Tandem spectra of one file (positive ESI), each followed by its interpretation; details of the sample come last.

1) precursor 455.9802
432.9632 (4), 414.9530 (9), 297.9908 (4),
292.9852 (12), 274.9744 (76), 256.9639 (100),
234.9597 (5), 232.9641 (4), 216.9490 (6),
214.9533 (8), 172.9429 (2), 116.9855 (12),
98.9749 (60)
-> Likely inorganic or metal-containing ion. Retention time: 620 s. CE 35.

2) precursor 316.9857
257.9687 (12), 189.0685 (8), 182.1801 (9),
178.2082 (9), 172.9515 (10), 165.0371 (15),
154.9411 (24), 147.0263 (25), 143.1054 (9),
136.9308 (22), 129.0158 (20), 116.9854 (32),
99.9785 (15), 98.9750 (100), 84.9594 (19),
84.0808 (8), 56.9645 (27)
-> Likely inorganic or metal-containing ion. Retention time: 620 s. CE 35.

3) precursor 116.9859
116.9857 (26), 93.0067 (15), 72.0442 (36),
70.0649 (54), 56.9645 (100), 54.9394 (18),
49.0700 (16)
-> Neutral losses: C2H4O2 to 56.9645. Retention time: 620 s. CE 35.

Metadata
Organism or sample type: Homo sapiens
MS platform: Thermo Orbitrap Fusion Lumos Tribrid
Treatment: CD19 CAR T cell therapy
Material: bone marrow serum
Clinical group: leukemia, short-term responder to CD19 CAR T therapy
Time: day 28 after CAR T infusion
Method: HILIC positive
Sample metadata: outcome: Short term responders
Title: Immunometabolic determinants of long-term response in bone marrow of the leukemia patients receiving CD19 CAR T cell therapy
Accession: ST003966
